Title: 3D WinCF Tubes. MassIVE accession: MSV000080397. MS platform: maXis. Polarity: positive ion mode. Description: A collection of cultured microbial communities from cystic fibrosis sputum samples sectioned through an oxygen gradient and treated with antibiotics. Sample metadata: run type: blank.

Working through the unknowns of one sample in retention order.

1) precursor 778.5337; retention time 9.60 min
mz = 55.0452 relInt = 7 | mz = 82.9007 relInt = 6 | mz = 86.0936 relInt = 10 | mz = 124.9954 relInt = 8 | mz = 146.9805 relInt = 40 | mz = 161.1319 relInt = 6 assignment = C12H17+ | mz = 184.0724 relInt = 100 | mz = 272.1650 relInt = 6 assignment = C17H22NO2+ | mz = 322.2468 relInt = 7 assignment = C16H37NO3P+ | mz = 382.9745 relInt = 6 | mz = 467.2694 relInt = 6 | mz = 577.5226 relInt = 16 | mz = 580.0642 relInt = 6 | mz = 595.4639 relInt = 12 | mz = 597.4899 relInt = 20 | mz = 598.5468 relInt = 8 | mz = 599.4969 relInt = 24 | mz = 719.4630 relInt = 6 assignment = C41H68O8P+ | mz = 720.4599 relInt = 7 assignment = C40H67NO8P+ | mz = 721.4769 relInt = 18 assignment = C41H70O8P+ | mz = 722.4730 relInt = 10 assignment = C40H69NO8P+ | mz = 722.5513 relInt = 12 | mz = 723.4894 relInt = 28 assignment = C41H72O8P+ | mz = 724.5136 relInt = 8 | mz = 725.5641 relInt = 9 | mz = 775.6171 relInt = 9 | mz = 776.5468 relInt = 6 | mz = 778.5330 relInt = 11 assignment = C44H77NO8P+ (precursor)
Annotation?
Likely formula C44H76NO8P ([M+H]+, ion C44H77NO8P+). Class: Glycerophospholipids.

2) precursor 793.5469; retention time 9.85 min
mz = 86.0983 relInt = 10 | mz = 131.0865 relInt = 8 assignment = C10H11+ | mz = 144.1792 relInt = 10 | mz = 173.1313 relInt = 7 assignment = C13H17+ | mz = 183.8919 relInt = 8 | mz = 184.0727 relInt = 100 | mz = 185.0766 relInt = 12 | mz = 192.0099 relInt = 7 | mz = 206.0181 relInt = 8 | mz = 239.0966 relInt = 8 | mz = 267.2693 relInt = 11 assignment = C18H35O+ | mz = 339.2878 relInt = 10 assignment = C21H39O3+ | mz = 514.0493 relInt = 8 | mz = 605.5535 relInt = 16 | mz = 606.5564 relInt = 12 assignment = C42H72NO+ | mz = 607.5571 relInt = 9 | mz = 649.5032 relInt = 9 | mz = 651.5356 relInt = 35 | mz = 652.5398 relInt = 8 | mz = 653.5471 relInt = 11 | mz = 659.0062 relInt = 8 | mz = 666.4837 relInt = 19 assignment = C38H69NO6P+ | mz = 667.4884 relInt = 15 | mz = 725.5626 relInt = 25 | mz = 726.5588 relInt = 11 | mz = 737.4501 relInt = 10 | mz = 790.5263 relInt = 9 | mz = 790.6806 relInt = 9
What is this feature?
Likely formula C44H74NO8P ([M+NH4]+, ion C44H78N2O8P+).

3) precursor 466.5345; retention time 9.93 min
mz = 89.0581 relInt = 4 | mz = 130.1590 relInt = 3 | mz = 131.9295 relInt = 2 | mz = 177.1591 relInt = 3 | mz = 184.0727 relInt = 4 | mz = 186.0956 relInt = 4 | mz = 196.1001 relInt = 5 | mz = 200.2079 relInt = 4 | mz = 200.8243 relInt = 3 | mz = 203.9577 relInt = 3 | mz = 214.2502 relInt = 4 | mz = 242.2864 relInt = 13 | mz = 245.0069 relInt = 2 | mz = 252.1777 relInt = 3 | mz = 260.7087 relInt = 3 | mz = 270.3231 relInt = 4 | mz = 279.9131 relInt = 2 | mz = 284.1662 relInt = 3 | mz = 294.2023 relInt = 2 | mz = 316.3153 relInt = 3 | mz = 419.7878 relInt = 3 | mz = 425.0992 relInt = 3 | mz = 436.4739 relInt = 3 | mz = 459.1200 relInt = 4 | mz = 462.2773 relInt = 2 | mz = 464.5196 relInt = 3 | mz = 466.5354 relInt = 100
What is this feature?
Tentative composition C32H68N+.

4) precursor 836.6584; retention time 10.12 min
mz = 184.0727 relInt = 100 | mz = 185.0742 relInt = 11 | mz = 187.0835 relInt = 9 | mz = 207.9967 relInt = 9 | mz = 214.1570 relInt = 10 | mz = 234.8245 relInt = 8 | mz = 273.1591 relInt = 9 | mz = 314.3061 relInt = 8 assignment = C19H40NO2+ | mz = 335.1915 relInt = 9 | mz = 552.5527 relInt = 11 assignment = C39H70N+ | mz = 577.5142 relInt = 14 | mz = 579.5224 relInt = 10 | mz = 595.4654 relInt = 8 | mz = 597.4847 relInt = 15 | mz = 649.0160 relInt = 9 | mz = 657.5994 relInt = 9 | mz = 660.6212 relInt = 10 | mz = 668.4796 relInt = 9 | mz = 677.4368 relInt = 9 | mz = 688.0013 relInt = 9 | mz = 701.6458 relInt = 9 | mz = 774.4918 relInt = 9 | mz = 777.5875 relInt = 8 assignment = C43H83N2NaO6P+ | mz = 778.6207 relInt = 12 | mz = 780.5449 relInt = 27 | mz = 782.5897 relInt = 12 | mz = 834.5798 relInt = 12 | mz = 836.6484 relInt = 45
Annotation?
Tentative composition C46H92N3NaO6P+. This ion alone may not settle the call.

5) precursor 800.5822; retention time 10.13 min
mz = 117.0877 relInt = 7 | mz = 122.0169 relInt = 8 | mz = 124.9948 relInt = 9 | mz = 146.9817 relInt = 13 | mz = 164.0109 relInt = 7 assignment = C4H7NO4P+ | mz = 182.1705 relInt = 7 | mz = 184.0723 relInt = 100 | mz = 185.0742 relInt = 12 | mz = 200.1230 relInt = 8 | mz = 265.9920 relInt = 7 | mz = 267.9944 relInt = 8 | mz = 284.0052 relInt = 11 | mz = 433.3223 relInt = 7 | mz = 505.3601 relInt = 9 | mz = 510.0632 relInt = 7 | mz = 521.5210 relInt = 7 | mz = 529.2411 relInt = 7 | mz = 542.4872 relInt = 8 | mz = 571.5203 relInt = 8 | mz = 616.4941 relInt = 8 assignment = C38H66NO5+ | mz = 620.5850 relInt = 9 | mz = 621.4799 relInt = 13 | mz = 622.6152 relInt = 7 | mz = 660.5945 relInt = 10 | mz = 745.4686 relInt = 7 | mz = 745.5848 relInt = 7 | mz = 797.5809 relInt = 10 | mz = 800.5843 relInt = 8 assignment = C44H83NO9P+ (precursor)
What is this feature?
Probably PC 36:3;O, C44H82NO9P, as [M+H]+.

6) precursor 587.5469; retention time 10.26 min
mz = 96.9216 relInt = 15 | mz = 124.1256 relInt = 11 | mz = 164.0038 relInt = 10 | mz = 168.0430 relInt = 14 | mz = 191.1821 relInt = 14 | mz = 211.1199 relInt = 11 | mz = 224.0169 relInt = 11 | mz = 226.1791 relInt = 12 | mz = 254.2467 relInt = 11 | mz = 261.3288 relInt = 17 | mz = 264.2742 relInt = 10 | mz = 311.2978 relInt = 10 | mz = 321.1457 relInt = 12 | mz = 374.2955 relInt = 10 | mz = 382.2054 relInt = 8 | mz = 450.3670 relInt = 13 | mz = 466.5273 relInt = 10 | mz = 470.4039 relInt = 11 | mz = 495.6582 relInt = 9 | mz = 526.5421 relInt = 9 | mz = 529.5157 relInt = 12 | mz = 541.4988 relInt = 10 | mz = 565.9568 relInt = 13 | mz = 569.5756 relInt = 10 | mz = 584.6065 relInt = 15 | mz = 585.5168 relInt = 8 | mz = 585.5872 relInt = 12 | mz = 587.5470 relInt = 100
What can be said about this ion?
Tentative composition C36H72N2NaO2+. This ion alone may not settle the call.

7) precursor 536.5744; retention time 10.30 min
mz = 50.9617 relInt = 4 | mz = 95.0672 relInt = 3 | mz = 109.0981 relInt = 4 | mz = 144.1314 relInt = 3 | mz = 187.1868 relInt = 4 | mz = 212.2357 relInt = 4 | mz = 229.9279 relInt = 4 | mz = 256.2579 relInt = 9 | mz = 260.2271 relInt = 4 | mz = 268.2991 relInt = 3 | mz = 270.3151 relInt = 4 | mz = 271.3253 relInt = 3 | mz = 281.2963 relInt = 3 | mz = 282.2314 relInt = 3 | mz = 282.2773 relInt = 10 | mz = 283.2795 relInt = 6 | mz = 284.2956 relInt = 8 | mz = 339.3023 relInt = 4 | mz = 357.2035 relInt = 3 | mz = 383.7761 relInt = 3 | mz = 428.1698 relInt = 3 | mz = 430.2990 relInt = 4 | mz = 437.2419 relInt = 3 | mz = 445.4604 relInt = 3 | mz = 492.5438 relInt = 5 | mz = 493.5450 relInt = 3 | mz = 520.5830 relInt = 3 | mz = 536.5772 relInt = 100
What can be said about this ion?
Tentative composition C36H74NO+. A better scan would help confirm this.

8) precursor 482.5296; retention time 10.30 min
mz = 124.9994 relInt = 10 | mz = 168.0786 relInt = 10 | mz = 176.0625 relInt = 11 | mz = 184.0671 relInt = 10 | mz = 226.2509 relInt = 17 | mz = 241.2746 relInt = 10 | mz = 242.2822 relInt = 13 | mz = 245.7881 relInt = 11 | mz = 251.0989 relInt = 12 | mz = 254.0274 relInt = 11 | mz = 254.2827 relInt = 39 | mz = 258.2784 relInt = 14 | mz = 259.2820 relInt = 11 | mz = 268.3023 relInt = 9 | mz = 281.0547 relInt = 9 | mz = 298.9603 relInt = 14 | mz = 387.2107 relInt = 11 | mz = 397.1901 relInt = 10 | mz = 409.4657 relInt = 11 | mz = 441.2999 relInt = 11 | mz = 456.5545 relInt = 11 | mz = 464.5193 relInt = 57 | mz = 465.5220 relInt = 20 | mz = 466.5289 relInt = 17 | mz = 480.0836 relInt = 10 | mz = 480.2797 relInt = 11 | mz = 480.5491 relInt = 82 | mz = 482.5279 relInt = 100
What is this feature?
Mass differences fit H2O to 464.5193.

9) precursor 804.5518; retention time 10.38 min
mz = 82.9477 relInt = 7 | mz = 86.0928 relInt = 7 | mz = 86.1057 relInt = 8 | mz = 125.0150 relInt = 7 | mz = 144.1577 relInt = 8 | mz = 146.9809 relInt = 16 | mz = 184.0731 relInt = 100 | mz = 210.0493 relInt = 7 | mz = 301.1401 relInt = 7 | mz = 314.2820 relInt = 7 assignment = C22H36N+ | mz = 494.5515 relInt = 7 | mz = 508.3729 relInt = 8 | mz = 520.5074 relInt = 8 assignment = C34H66NO2+ | mz = 623.4991 relInt = 12 | mz = 624.4979 relInt = 7 | mz = 625.5020 relInt = 8 | mz = 625.5479 relInt = 11 | mz = 660.6351 relInt = 7 | mz = 662.6166 relInt = 7 | mz = 666.5188 relInt = 7 assignment = C39H73NO5P+ | mz = 671.0426 relInt = 7 | mz = 745.4772 relInt = 9 assignment = C43H70O8P+ | mz = 747.5049 relInt = 12 | mz = 780.5626 relInt = 9 | mz = 801.4099 relInt = 7 | mz = 802.6124 relInt = 7 | mz = 802.6664 relInt = 7 | mz = 804.5530 relInt = 11 assignment = C46H79NO8P+ (precursor)
What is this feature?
Tentative composition C46H79NO8P+. Class: Glycerophospholipids.

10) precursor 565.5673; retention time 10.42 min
mz = 125.0841 relInt = 11 | mz = 148.9394 relInt = 9 | mz = 152.1123 relInt = 8 | mz = 184.0782 relInt = 8 | mz = 198.9218 relInt = 10 | mz = 217.0150 relInt = 9 | mz = 247.8717 relInt = 8 | mz = 271.2937 relInt = 8 | mz = 274.0872 relInt = 15 | mz = 281.2951 relInt = 27 assignment = C18H37N2+ | mz = 282.2792 relInt = 100 assignment = C18H36NO+ | mz = 283.2856 relInt = 23 | mz = 299.3056 relInt = 38 assignment = C18H39N2O+ | mz = 303.8407 relInt = 8 | mz = 309.2597 relInt = 8 | mz = 309.3276 relInt = 16 assignment = C20H41N2+ | mz = 310.3094 relInt = 80 assignment = C20H40NO+ | mz = 311.3173 relInt = 18 | mz = 312.3085 relInt = 9 | mz = 327.3366 relInt = 27 assignment = C20H43N2O+ | mz = 328.3482 relInt = 15 | mz = 407.8431 relInt = 9 | mz = 448.3736 relInt = 11 | mz = 475.8820 relInt = 9 | mz = 503.9550 relInt = 9 | mz = 505.3751 relInt = 9 | mz = 527.4682 relInt = 10 | mz = 561.4069 relInt = 9
What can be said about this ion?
[M+H]+ of C36H72N2O2; a weak lead is N-[2-(hexadecanoylamino)ethyl]octadecanamide, CCCCCCCCCCCCCCCCCC(=O)NCCNC(=O)CCCCCCCCCCCCCCC or something close to it.
Ranked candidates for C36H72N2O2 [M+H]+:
N-[2-(hexadecanoylamino)ethyl]octadecanamide, CCCCCCCCCCCCCCCCCC(=O)NCCNC(=O)CCCCCCCCCCCCCCC (0.68)
other (0.32)

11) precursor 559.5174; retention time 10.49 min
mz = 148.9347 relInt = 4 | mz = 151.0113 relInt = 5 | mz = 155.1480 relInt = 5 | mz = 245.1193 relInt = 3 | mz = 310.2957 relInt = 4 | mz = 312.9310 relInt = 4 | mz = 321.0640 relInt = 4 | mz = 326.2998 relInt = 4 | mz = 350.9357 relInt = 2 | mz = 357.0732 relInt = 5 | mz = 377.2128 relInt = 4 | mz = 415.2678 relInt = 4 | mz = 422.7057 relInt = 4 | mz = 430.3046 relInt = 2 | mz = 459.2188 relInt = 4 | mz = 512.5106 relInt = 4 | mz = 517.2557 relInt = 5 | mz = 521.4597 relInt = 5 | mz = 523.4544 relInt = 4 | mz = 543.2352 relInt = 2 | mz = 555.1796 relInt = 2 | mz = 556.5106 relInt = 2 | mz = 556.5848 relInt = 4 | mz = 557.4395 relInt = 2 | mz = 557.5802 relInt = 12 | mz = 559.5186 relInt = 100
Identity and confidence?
Tentative composition C34H68N2NaO2+. This ion alone may not settle the call.

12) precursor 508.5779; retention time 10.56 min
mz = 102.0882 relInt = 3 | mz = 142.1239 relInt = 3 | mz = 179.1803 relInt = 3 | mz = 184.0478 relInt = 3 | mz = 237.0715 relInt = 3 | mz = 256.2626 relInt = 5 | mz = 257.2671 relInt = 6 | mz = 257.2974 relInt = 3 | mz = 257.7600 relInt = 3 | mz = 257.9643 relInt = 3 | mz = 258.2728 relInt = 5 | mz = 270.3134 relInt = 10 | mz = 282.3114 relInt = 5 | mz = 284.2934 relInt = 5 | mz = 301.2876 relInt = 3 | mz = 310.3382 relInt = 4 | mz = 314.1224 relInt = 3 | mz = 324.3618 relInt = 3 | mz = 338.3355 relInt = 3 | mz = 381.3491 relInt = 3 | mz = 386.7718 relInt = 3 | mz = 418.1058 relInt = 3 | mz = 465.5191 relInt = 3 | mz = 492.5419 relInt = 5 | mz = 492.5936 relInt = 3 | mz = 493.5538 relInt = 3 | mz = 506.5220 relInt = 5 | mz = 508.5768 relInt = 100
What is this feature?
Tentative composition C35H74N+. A better scan would help confirm this.

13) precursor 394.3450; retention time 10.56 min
mz = 90.9777 relInt = 6 | mz = 95.0612 relInt = 4 | mz = 106.0643 relInt = 5 assignment = C7H8N+ | mz = 133.0868 relInt = 4 | mz = 134.0948 relInt = 52 assignment = C9H12N+ | mz = 135.0063 relInt = 5 | mz = 135.1017 relInt = 3 | mz = 152.0014 relInt = 4 | mz = 164.0336 relInt = 5 | mz = 187.1050 relInt = 3 | mz = 191.0987 relInt = 4 | mz = 197.1279 relInt = 4 | mz = 213.1120 relInt = 5 | mz = 216.1160 relInt = 5 | mz = 232.0695 relInt = 5 | mz = 261.1926 relInt = 5 | mz = 268.1292 relInt = 3 | mz = 273.1719 relInt = 5 | mz = 276.1269 relInt = 3 | mz = 281.3140 relInt = 4 | mz = 296.1171 relInt = 4 | mz = 313.2005 relInt = 3 | mz = 322.2473 relInt = 7 | mz = 323.2586 relInt = 8 | mz = 324.3152 relInt = 4 | mz = 349.1896 relInt = 4 | mz = 360.7844 relInt = 4 | mz = 394.3446 relInt = 100 assignment = C28H44N+ (precursor)
Identity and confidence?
Likely formula C28H43N ([M+H]+, ion C28H44N+). Class: Benzene and substituted derivatives.
Ranked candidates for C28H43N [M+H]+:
DODPA, CC(C)(C)CC(C)(C)c1ccc(Nc2ccc(C(C)(C)CC(C)(C)C)cc2)cc1 (0.30)
CCC(C)CC(C)(C)c1ccc(Nc2ccc(C(C)(C)CC(C)(C)C)cc2)cc1 (0.05)
other (0.65)

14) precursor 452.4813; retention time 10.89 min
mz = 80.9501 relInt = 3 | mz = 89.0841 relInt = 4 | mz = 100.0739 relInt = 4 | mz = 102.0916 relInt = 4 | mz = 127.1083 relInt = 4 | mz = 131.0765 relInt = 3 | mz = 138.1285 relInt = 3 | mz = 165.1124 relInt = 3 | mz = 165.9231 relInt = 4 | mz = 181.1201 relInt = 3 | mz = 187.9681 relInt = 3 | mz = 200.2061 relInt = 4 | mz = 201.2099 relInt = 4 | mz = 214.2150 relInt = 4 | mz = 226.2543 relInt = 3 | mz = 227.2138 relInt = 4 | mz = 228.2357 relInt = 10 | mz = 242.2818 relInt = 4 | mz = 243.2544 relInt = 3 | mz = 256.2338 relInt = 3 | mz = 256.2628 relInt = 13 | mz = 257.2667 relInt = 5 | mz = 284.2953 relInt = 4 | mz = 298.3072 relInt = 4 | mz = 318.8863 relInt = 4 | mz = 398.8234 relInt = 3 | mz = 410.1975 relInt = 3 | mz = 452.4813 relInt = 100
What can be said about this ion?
Tentative composition C30H62NO+.

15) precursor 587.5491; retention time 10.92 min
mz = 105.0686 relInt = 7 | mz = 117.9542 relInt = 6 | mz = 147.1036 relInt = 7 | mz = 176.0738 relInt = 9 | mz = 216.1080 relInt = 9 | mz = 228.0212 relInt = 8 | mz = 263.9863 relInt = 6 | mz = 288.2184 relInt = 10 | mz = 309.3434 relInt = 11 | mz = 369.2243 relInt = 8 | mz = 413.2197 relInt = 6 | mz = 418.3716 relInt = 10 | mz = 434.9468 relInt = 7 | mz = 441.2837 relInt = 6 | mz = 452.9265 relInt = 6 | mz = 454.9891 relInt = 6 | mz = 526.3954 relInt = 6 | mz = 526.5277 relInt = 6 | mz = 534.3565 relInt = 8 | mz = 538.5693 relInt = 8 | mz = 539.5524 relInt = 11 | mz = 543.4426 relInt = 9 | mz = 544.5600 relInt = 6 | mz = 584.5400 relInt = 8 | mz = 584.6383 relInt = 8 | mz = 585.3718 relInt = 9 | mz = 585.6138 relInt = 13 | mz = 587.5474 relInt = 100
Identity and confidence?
Tentative composition C36H72N2NaO2+. This ion alone may not settle the call.

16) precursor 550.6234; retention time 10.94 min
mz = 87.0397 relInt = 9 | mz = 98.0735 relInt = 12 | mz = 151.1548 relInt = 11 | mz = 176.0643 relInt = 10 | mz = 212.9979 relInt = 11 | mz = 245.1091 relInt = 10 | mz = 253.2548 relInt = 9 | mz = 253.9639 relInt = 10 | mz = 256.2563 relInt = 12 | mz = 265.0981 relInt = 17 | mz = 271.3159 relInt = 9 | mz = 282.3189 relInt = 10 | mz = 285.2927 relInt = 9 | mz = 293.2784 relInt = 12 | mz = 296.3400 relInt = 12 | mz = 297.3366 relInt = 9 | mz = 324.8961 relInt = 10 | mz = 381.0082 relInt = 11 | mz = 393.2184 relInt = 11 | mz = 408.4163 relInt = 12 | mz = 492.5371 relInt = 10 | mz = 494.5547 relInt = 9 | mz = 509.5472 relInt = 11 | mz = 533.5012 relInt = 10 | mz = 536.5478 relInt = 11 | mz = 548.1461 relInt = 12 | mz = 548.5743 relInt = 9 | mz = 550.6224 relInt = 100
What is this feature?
Tentative composition C38H80N+. A better scan would help confirm this. Some main peaks are unassigned, so the spectrum may be mixed.

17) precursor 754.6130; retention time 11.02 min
mz = 86.0952 relInt = 6 assignment = C5H12N+ | mz = 111.1130 relInt = 5 | mz = 124.9927 relInt = 4 | mz = 135.0804 relInt = 4 assignment = C9H11O+ | mz = 146.9830 relInt = 7 assignment = C4H4O4P+ | mz = 161.0560 relInt = 5 | mz = 161.0762 relInt = 4 | mz = 181.0516 relInt = 12 | mz = 184.0724 relInt = 100 | mz = 190.1330 relInt = 4 | mz = 207.0620 relInt = 4 | mz = 225.0756 relInt = 4 | mz = 253.0710 relInt = 18 | mz = 271.0811 relInt = 13 | mz = 293.2035 relInt = 5 | mz = 299.1561 relInt = 4 | mz = 360.2567 relInt = 5 | mz = 383.2036 relInt = 4 | mz = 475.7074 relInt = 4 | mz = 551.5055 relInt = 5 | mz = 573.4896 relInt = 9 | mz = 617.5626 relInt = 4 assignment = C37H78O4P+ | mz = 685.6417 relInt = 5 | mz = 697.4866 relInt = 5 | mz = 698.4727 relInt = 4 | mz = 710.3932 relInt = 4 | mz = 711.3799 relInt = 6 | mz = 725.5659 relInt = 4
Annotation?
A weak lead: PC O-36:4, C44H84NO6P, [M+H]+.

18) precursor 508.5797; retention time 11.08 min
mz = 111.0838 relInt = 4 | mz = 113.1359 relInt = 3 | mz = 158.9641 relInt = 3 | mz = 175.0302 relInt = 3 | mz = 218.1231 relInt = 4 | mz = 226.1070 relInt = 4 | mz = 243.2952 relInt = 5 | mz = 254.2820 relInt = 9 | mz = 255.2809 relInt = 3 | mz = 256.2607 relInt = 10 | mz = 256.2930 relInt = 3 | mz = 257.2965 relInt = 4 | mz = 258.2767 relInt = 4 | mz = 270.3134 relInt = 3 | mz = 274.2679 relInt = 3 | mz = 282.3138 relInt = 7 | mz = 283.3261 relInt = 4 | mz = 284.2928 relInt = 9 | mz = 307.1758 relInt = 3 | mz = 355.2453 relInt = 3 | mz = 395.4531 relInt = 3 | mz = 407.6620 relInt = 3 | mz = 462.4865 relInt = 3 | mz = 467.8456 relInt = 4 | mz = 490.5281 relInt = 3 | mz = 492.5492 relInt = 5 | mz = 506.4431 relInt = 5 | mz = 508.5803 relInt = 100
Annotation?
Tentative composition C35H74N+. A better scan would help confirm this.

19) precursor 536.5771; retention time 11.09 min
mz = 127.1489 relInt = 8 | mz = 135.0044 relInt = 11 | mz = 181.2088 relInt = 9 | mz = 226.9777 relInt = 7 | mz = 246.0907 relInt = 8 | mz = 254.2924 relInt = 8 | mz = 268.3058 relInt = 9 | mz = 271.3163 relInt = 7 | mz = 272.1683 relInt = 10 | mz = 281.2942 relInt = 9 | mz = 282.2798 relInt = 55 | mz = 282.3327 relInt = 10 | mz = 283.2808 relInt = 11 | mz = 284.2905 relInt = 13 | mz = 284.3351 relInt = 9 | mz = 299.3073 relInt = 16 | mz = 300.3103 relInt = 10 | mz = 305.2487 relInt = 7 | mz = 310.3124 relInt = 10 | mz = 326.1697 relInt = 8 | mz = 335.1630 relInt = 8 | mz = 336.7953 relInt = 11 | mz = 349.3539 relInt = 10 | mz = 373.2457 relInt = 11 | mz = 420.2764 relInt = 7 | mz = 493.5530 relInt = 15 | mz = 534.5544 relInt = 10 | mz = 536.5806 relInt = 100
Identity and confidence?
By mass alone: 127.1489 C9H19+. Formula candidates: C36H74NO+ (score 0.09, explains 25%).
